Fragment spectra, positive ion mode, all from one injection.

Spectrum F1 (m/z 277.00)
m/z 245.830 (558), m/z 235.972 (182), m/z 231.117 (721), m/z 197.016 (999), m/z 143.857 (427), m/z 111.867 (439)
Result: Reads as inorganic or metal-containing ion. A better scan would help confirm this. Confidence 0.78. Eluted at 4.1 min.

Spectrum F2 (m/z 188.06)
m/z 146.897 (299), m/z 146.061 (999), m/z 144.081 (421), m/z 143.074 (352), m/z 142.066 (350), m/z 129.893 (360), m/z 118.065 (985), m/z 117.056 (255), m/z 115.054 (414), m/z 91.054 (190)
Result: Reads as inorganic or metal-containing ion. A better scan would help confirm this. Confidence 0.78. Eluted at 4.1 min.

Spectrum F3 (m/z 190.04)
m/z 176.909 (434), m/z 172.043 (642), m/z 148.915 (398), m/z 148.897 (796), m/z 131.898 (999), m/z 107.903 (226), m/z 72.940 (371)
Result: Reads as inorganic or metal-containing ion. Confidence 0.80. Eluted at 4.1 min.

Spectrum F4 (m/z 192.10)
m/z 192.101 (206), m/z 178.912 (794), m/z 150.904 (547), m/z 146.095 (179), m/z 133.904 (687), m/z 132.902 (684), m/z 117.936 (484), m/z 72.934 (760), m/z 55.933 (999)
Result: Reads as inorganic or metal-containing ion. Confidence 0.80. Eluted at 4.1 min.

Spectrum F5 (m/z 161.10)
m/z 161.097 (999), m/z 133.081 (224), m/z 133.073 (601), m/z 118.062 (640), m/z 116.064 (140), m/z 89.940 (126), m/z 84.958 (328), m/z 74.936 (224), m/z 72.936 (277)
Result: Reads as inorganic or metal-containing ion. A better scan would help confirm this. Confidence 0.78. Eluted at 4.2 min.

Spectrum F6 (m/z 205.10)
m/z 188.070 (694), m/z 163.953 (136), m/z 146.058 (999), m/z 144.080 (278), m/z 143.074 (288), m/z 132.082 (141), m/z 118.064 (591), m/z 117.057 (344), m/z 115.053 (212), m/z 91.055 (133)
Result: Formula: undetermined. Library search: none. Eluted at 4.1 min.

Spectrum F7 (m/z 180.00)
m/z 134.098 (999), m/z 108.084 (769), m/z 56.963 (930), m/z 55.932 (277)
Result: Reads as inorganic or metal-containing ion. A better scan would help confirm this. Confidence 0.78. Eluted at 4.1 min.

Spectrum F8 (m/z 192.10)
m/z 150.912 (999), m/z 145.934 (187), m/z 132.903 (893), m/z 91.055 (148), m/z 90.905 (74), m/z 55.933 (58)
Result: Reads as inorganic or metal-containing ion. A better scan would help confirm this. Confidence 0.78. Eluted at 4.2 min.

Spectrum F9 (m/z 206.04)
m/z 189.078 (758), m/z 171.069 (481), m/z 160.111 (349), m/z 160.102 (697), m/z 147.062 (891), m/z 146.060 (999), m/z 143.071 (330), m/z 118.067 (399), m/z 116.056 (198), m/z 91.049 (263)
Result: Reads as siloxane background ion. A better scan would help confirm this. Confidence 0.93. Eluted at 4.2 min.

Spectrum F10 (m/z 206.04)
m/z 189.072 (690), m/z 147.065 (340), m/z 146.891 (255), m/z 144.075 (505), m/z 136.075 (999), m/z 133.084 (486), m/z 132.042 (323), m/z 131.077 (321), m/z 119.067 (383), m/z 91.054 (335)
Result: Reads as siloxane background ion. A better scan would help confirm this. Confidence 0.93. Eluted at 4.1 min.

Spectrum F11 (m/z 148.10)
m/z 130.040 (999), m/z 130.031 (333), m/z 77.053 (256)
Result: Reads as inorganic or metal-containing ion. A better scan would help confirm this. Confidence 0.78. Eluted at 4.1 min.

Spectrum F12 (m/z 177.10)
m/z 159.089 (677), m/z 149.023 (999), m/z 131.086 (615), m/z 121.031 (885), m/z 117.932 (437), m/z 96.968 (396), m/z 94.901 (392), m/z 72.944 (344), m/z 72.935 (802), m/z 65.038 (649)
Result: Formula: undetermined. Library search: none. Eluted at 4.2 min.

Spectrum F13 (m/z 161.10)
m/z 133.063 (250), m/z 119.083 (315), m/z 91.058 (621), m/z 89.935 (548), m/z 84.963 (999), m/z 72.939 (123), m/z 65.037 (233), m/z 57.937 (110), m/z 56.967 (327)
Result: Reads as inorganic or metal-containing ion. A better scan would help confirm this. Confidence 0.78. Eluted at 4.1 min.

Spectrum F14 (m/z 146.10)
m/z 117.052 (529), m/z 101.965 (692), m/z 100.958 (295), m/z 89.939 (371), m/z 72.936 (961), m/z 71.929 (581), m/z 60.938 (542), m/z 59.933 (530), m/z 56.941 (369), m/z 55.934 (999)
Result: Reads as inorganic or metal-containing ion. Confidence 0.80. Eluted at 4.1 min.

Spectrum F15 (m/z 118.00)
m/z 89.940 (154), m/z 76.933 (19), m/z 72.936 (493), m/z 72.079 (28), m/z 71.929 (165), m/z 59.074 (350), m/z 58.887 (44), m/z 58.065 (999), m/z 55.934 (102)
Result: Reads as inorganic or metal-containing ion. Confidence 0.80. Eluted at 4.1 min.

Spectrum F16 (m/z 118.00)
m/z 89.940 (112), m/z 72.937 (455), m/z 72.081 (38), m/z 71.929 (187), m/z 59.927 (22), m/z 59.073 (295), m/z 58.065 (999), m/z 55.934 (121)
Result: Reads as inorganic or metal-containing ion. Confidence 0.80. Eluted at 4.1 min.

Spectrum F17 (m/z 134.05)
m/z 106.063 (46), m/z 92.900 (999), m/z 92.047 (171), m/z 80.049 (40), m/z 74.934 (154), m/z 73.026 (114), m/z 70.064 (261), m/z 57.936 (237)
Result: Reads as inorganic or metal-containing ion. A better scan would help confirm this. Confidence 0.78. Eluted at 4.1 min.

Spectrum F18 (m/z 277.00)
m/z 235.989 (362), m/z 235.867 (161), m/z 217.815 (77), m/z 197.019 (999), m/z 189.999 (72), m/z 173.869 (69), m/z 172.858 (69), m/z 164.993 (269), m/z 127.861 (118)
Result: Reads as inorganic or metal-containing ion. A better scan would help confirm this. Confidence 0.78. Eluted at 4.1 min.

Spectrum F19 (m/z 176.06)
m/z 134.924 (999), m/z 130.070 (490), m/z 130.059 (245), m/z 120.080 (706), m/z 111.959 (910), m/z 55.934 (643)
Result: Reads as inorganic or metal-containing ion. A better scan would help confirm this. Confidence 0.78. Eluted at 4.1 min.

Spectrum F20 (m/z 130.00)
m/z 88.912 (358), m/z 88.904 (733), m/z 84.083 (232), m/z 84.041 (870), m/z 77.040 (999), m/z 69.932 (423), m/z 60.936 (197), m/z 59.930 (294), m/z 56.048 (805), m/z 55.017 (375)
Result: Reads as inorganic or metal-containing ion. A better scan would help confirm this. Confidence 0.78. Eluted at 4.1 min.

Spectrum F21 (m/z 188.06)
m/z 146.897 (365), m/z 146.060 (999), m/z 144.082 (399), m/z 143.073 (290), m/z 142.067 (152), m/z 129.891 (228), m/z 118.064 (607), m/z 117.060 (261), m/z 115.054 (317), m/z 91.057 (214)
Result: Reads as inorganic or metal-containing ion. A better scan would help confirm this. Confidence 0.78. Eluted at 4.2 min.

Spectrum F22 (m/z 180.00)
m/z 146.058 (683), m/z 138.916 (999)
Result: Reads as inorganic or metal-containing ion. A better scan would help confirm this. Confidence 0.78. Eluted at 4.1 min.

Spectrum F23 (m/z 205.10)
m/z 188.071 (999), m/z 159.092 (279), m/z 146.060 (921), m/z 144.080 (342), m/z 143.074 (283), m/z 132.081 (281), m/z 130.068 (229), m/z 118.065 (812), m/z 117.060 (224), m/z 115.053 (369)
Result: Formula: undetermined. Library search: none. Eluted at 4.1 min.

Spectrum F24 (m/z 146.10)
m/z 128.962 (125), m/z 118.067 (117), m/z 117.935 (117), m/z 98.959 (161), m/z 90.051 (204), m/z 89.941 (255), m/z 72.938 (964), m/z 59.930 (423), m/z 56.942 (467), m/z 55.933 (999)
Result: Reads as inorganic or metal-containing ion. Confidence 0.80. Eluted at 4.2 min.

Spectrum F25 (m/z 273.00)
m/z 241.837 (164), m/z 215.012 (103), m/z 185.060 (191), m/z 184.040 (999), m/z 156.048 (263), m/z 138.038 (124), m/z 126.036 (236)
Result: Reads as inorganic or metal-containing ion. A better scan would help confirm this. Confidence 0.78. Eluted at 4.1 min.

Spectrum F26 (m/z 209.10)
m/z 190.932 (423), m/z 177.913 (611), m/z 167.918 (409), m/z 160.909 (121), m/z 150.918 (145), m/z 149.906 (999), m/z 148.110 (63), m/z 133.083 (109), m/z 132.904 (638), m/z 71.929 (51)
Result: Reads as inorganic or metal-containing ion. Confidence 0.80. Eluted at 4.1 min.

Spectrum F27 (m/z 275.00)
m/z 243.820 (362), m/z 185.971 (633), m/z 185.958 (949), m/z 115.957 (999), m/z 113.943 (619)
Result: Reads as inorganic or metal-containing ion. A better scan would help confirm this. Confidence 0.78. Eluted at 4.1 min.

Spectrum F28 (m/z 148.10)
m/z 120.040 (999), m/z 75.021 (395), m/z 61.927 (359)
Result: Reads as inorganic or metal-containing ion. A better scan would help confirm this. Confidence 0.78. Eluted at 4.2 min.

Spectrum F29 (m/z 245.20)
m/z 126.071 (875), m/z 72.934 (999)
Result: Reads as inorganic or metal-containing ion. A better scan would help confirm this. Confidence 0.78. Eluted at 4.1 min.

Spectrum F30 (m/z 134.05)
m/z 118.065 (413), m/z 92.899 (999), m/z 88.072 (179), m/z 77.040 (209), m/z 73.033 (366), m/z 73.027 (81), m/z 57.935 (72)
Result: Reads as inorganic or metal-containing ion. A better scan would help confirm this. Confidence 0.78. Eluted at 4.2 min.

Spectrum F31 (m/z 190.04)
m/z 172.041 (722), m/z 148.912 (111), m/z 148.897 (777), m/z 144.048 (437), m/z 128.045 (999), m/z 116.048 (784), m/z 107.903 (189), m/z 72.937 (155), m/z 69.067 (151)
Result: Reads as inorganic or metal-containing ion. A better scan would help confirm this. Confidence 0.78. Eluted at 4.2 min.

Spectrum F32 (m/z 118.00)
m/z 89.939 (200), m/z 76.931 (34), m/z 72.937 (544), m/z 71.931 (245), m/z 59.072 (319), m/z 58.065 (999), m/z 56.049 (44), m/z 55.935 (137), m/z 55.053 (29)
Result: Reads as inorganic or metal-containing ion. Confidence 0.80. Eluted at 4.2 min.

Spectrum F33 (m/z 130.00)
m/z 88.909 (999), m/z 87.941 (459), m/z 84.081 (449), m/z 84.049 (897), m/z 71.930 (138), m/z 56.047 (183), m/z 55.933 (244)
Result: Reads as inorganic or metal-containing ion. A better scan would help confirm this. Confidence 0.78. Eluted at 4.1 min.

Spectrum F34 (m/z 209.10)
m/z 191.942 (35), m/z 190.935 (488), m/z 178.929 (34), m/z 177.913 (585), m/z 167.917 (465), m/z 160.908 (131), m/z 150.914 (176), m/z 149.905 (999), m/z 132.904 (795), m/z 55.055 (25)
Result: Reads as inorganic or metal-containing ion. Confidence 0.80. Eluted at 4.1 min.

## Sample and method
Sample origin: Mus musculus
Instrument: ABI Sciex 5600 TripleTOF
Sample metadata: genotype: Ahr knockout (Ahr-/-); treatment: none (chow diet); material: serum; chromatography: Reversed phase; ACQUITY UPLC BEH C18 (100 x 2.1mm,1.7um)
Project: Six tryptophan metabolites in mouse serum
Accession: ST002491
